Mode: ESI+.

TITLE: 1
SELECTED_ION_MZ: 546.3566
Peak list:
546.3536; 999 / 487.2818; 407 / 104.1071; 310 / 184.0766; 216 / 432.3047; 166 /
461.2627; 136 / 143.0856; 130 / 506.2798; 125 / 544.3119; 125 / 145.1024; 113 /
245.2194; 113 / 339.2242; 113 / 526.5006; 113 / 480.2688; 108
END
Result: Ion formula C26H54NNaO7P+; adduct and structure open. A better scan would help confirm this. Observed at 8.4 min.

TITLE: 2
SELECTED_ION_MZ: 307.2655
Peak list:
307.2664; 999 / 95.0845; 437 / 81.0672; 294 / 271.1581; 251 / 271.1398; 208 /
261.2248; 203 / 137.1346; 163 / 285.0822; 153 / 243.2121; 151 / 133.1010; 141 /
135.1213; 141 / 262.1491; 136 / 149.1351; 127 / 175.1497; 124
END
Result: Ion formula probably C20H35O2+. Observed at 6.9 min.

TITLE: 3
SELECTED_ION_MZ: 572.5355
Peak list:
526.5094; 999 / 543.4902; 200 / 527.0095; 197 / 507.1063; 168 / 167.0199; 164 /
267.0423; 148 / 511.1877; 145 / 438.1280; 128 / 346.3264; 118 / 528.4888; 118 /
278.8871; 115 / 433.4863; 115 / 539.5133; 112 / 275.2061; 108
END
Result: Ranked ion formulas (unconfirmed): C38H70NO2+ (31% of fragment height). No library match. Observed at 15.0 min.

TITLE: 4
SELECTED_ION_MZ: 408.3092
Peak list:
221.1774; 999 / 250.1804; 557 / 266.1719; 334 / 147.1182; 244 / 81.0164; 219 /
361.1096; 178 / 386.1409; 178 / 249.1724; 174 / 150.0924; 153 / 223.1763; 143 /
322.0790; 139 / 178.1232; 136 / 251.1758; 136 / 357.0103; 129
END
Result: Ion formula probably C24H42NO4+. Confidence 0.68. Observed at 10.2 min.
Peaks:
- m/z 147.1182 C11H15+
- m/z 150.0924 C9H12NO+
- m/z 178.1232 C11H16NO+
- m/z 250.1804 C15H24NO2+
- m/z 266.1719 C15H24NO3+

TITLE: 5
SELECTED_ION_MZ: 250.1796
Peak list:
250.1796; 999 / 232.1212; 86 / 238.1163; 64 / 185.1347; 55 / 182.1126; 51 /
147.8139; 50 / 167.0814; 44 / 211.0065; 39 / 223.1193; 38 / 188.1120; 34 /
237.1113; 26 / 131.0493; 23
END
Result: Ion formula probably C13H25NNaO2+. Another ion of the same compound would help confirm this. Observed at 5.2 min.

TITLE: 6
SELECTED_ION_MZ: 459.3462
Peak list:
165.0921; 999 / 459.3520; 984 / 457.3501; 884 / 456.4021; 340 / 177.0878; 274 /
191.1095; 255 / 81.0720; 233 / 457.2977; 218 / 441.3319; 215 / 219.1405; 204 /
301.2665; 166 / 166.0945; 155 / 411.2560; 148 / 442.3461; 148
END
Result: Neutral losses: H2O to 441.3319. No formula scored well. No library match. Observed at 9.8 min.

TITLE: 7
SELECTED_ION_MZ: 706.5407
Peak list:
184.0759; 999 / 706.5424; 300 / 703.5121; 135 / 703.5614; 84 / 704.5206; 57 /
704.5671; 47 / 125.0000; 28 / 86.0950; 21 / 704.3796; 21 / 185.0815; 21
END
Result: Probably PC 30:0, C38H76NO8P, as [M+H]+. Confidence 0.79. Observed at 11.3 min.
Peaks:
- m/z 184.0759 C12H10NO+
- m/z 706.5424 C38H77NO8P+ (precursor)

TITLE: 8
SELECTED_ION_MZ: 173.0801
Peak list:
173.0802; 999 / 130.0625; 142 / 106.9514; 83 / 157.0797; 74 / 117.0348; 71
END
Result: Ion formula probably C8H13O4+. Observed at 14.3 min.

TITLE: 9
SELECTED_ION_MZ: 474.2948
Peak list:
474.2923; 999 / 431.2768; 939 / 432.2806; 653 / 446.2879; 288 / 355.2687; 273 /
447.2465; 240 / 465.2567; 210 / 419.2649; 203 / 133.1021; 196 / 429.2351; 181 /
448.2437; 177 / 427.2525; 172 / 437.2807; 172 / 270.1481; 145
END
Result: Neutral losses: C2H2O to 432.2806, C2H7N to 429.2351. No formula scored well. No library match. Observed at 5.3 min.

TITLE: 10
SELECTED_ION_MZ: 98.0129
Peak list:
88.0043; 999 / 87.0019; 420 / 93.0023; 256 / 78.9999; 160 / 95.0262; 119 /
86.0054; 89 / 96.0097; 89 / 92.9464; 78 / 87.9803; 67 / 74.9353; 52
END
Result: Ion formula probably C2H3F2O2+. The selected precursor is its M+1 isotope peak. Observed at 14.7 min.

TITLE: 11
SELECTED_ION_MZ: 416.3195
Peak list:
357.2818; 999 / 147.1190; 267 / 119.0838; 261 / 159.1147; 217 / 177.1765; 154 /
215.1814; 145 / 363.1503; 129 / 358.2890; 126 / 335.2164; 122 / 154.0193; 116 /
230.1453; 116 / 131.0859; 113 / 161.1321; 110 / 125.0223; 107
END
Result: Ion formula C26H42NO3+; adduct and structure open. A better scan would help confirm this. Confidence 0.90. Observed at 6.2 min.
Peaks:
- m/z 119.0838 C9H11+
- m/z 125.0223 C6H5O3+
- m/z 131.0859 C10H11+
- m/z 161.1321 C12H17+
- m/z 215.1814 C16H23+
- m/z 357.2818 C24H37O2+ (loss of C2H5NO)

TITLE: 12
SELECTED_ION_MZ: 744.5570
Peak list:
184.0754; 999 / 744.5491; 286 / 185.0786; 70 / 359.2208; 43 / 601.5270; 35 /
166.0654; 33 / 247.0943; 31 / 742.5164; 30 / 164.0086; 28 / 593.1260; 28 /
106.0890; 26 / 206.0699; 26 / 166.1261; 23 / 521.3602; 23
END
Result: Ion formula probably C41H79NO8P+. Confidence 0.58. Observed at 10.2 min.
Peaks:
- m/z 184.0754 C12H10NO+
- m/z 744.5491 C41H79NO8P+ (precursor)

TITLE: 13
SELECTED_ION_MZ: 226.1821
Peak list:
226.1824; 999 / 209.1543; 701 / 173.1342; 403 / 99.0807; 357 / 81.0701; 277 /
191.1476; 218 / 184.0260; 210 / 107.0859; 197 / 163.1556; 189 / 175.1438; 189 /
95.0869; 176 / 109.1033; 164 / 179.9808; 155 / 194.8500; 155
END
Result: Ion formula probably C13H24NO2+. Observed at 10.4 min.

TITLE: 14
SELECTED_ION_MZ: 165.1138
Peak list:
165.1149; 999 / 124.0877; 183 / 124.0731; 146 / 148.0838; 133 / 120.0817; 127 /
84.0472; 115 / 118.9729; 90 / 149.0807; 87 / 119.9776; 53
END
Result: Ion formula probably C8H13N4+. A better scan would help confirm this. Observed at 14.0 min.

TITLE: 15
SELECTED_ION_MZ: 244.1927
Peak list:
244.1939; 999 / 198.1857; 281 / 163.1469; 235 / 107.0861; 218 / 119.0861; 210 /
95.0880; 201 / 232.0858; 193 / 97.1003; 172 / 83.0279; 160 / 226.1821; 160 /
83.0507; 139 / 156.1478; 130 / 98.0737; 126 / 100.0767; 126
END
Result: Neutral losses: H2O to 226.1821, CH2O2 to 198.1857. Ranked ion formulas (unconfirmed): C13H26NO3+ (57% of fragment height). The first would be C13H25NO3 as [M+H]+. Assuming C13H26NO3+: main product ions: 226.1821 C13H24NO2+, 198.1857 C12H24NO+, 163.1469 C12H19+, 119.0861 C9H11+, 107.0861 C8H11+, 100.0767 C5H10NO+, 97.1003 C7H13+, 83.0507 C5H7O+. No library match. Observed at 10.4 min.

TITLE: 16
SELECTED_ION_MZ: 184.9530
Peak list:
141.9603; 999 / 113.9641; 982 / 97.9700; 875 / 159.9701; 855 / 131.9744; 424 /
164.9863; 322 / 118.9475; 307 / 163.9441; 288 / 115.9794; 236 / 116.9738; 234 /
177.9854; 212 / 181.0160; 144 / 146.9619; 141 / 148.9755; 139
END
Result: Reads as inorganic or metal-containing ion. Confidence 0.80. Observed at 15.0 min.

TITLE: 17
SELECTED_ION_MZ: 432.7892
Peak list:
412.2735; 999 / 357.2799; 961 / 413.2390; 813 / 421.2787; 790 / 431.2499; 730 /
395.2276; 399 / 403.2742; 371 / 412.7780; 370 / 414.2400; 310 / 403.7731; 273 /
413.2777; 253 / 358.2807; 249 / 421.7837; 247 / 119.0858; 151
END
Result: Low-mass fragments fit 119.0858 C9H11+. No formula scored well. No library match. Observed at 6.8 min.

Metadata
Source: Mus musculus
Acquired on: maXis
Preparation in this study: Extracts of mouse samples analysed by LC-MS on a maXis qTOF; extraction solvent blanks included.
This injection: genotype: Cd8a knockout; model: MUP-uPA
Title: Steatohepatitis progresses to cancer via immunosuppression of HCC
